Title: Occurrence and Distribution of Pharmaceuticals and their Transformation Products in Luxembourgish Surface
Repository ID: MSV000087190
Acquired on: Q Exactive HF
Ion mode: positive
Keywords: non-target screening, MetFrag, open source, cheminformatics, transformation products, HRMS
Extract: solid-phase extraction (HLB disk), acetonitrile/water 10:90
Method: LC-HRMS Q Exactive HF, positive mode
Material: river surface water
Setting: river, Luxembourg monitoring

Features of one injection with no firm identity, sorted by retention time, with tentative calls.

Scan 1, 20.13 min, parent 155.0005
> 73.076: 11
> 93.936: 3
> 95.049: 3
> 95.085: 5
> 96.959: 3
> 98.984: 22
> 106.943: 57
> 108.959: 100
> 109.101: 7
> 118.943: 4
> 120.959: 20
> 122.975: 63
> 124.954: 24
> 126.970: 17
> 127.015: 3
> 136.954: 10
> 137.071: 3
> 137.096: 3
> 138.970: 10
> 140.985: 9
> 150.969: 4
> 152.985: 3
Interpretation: Losses from the precursor: C2H4 to 126.970, CH4O to 122.975, C2H6O to 108.959. No confident formula. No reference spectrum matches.

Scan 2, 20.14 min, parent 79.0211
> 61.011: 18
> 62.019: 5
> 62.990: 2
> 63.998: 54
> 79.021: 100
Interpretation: C2H6OS, seen as [M+H]+; assigned to Dimethyl sulfoxide, C[S+](C)[O-].
Fragment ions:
  61.011: C2H5S+ loss of H2O
  79.021: C2H7OS+ precursor
Structure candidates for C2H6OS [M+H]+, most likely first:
  Dimethyl sulfoxide, C[S+](C)[O-] (90%)
  not listed (10%)

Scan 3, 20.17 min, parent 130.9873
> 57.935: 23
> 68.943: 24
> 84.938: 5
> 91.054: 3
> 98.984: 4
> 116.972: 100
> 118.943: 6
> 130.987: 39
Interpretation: Reads as inorganic or metal-containing ion.

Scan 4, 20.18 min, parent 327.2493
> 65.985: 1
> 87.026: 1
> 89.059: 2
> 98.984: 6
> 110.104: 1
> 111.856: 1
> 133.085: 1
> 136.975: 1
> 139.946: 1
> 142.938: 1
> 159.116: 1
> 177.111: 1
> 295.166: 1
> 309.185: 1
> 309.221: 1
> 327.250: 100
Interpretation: By mass alone: 89.059 C4H9O2+. No confident formula. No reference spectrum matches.

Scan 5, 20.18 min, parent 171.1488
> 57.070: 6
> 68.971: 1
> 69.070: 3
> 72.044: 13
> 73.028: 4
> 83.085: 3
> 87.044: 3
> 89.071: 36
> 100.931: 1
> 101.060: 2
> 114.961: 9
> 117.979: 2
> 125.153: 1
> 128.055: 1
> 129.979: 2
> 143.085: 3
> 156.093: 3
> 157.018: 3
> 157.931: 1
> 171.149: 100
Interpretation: Ion C9H19N2O+, likely [M+H]+ of C9H18N2O; structure open. This scan alone may not settle the call.
Fragment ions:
  57.070: C4H9+
  69.070: C5H9+
  72.044: C3H6NO+ loss of C6H13N
  83.085: C6H11+ loss of C3H8N2O
  89.071: C3H9N2O+ loss of C6H10
  171.149: C9H19N2O+ precursor
Structure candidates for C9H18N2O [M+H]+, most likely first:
  3-Cyclohexyl-1,1-dimethylurea, CN(C)C(=O)NC1CCCCC1 (29%)
  not listed (71%)

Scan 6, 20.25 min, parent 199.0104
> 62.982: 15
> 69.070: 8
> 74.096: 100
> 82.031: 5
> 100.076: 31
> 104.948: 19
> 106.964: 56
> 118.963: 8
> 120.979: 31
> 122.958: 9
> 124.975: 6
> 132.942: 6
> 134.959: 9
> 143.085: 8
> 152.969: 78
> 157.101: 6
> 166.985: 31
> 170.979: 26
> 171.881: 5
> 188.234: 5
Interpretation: Reads as inorganic or metal-containing ion.

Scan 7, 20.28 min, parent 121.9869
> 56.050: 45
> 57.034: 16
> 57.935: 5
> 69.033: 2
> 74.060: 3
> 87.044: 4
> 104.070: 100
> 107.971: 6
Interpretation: Reads as inorganic or metal-containing ion. This scan alone may not settle the call.

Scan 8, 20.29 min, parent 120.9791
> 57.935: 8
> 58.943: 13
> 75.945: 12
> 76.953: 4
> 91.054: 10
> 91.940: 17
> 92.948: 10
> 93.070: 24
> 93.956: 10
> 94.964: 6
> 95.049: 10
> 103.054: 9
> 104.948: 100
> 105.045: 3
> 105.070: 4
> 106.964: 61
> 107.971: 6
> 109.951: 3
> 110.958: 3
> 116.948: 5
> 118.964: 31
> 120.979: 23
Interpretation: Reads as inorganic or metal-containing ion.

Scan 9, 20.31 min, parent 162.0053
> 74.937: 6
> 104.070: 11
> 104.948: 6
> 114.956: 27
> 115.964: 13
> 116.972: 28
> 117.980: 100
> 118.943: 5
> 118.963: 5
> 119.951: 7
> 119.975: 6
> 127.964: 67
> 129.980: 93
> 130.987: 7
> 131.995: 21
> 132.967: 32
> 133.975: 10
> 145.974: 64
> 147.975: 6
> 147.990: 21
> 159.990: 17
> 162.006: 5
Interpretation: Reads as inorganic or metal-containing ion.

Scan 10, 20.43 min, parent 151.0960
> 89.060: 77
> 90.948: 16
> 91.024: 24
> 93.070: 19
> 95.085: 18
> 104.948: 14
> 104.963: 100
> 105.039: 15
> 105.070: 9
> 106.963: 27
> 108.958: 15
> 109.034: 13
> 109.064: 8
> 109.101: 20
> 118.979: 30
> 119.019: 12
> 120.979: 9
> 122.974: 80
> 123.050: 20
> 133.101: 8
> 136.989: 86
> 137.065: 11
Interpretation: Tentative composition C6H15O4+. Much of the strong signal is not assigned to this ion.

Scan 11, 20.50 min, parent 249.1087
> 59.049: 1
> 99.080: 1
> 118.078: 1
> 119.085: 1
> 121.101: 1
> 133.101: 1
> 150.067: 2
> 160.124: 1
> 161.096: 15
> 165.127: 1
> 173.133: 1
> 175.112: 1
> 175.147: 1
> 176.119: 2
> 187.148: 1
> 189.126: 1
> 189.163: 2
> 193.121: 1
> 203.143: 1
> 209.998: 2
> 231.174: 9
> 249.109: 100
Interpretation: By mass alone: 133.101 C10H13+, 121.101 C9H13+, 119.085 C9H11+, 59.049 C3H7O+. No confident formula. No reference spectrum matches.

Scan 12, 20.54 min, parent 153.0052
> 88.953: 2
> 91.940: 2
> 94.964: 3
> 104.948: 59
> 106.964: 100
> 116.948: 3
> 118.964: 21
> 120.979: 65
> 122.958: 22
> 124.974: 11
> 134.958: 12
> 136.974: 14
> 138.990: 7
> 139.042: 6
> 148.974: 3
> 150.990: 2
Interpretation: Reads as inorganic or metal-containing ion.

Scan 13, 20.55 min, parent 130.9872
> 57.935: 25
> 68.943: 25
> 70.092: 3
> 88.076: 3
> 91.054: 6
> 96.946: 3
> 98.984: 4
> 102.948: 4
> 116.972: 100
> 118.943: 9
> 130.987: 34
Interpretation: Reads as inorganic or metal-containing ion.

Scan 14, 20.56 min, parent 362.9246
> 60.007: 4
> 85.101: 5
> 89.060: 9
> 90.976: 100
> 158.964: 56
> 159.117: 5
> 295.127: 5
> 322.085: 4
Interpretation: Probably not a sample metabolite as such: salt cluster ion, C5H5O10Na6+.

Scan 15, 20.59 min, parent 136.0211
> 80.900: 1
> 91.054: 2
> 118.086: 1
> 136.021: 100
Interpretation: Tentative composition C7H6NS+.

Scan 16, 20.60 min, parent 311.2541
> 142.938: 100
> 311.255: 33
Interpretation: Tentative composition C17H36NaO3+. This ion alone may not settle the call. Much of the strong signal is not assigned to this ion.

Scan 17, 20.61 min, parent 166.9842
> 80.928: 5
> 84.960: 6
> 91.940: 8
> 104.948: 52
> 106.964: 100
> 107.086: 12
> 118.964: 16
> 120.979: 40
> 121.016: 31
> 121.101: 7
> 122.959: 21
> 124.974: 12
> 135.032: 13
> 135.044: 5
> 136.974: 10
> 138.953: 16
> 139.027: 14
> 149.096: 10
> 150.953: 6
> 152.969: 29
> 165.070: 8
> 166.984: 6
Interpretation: Reads as inorganic or metal-containing ion.

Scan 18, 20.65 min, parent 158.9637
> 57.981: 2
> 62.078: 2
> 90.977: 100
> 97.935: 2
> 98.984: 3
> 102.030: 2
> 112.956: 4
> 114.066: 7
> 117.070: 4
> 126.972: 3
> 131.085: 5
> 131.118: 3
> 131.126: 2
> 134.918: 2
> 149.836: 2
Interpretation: Reads as inorganic or metal-containing ion.

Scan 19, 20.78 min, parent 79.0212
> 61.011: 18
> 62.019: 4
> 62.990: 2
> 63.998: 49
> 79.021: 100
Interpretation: [M+H]+ of C2H6OS, probably Dimethyl sulfoxide, C[S+](C)[O-]. This scan alone may not settle the call.
Fragment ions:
  61.011: C2H5S+ loss of H2O
  79.021: C2H7OS+ precursor
Structure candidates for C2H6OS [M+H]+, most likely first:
  Dimethyl sulfoxide, C[S+](C)[O-] (84%)
  not listed (16%)

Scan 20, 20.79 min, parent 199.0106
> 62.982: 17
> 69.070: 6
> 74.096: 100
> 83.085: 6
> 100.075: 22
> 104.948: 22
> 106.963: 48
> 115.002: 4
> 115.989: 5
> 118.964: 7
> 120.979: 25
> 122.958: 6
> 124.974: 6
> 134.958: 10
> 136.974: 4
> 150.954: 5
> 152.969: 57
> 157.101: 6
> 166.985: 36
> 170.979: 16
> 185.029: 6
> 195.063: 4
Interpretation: Reads as inorganic or metal-containing ion.

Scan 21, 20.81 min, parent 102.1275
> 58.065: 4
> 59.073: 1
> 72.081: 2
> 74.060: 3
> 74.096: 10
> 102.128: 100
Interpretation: [M+H]+ of C6H15N, probably Triethylamine, CCN(CC)CC. Class: Organonitrogen compounds.
Fragment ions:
  58.065: C3H8N+ loss of C3H8
  72.081: C4H10N+ loss of C2H6
  74.096: C4H12N+ loss of C2H4
  102.128: C6H16N+ precursor
Structure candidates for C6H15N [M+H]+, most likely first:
  Triethylamine, CCN(CC)CC (76%)
  not listed (24%)

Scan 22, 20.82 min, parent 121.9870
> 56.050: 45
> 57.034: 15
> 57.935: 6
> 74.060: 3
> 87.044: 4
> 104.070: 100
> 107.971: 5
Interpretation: Reads as inorganic or metal-containing ion. This scan alone may not settle the call.
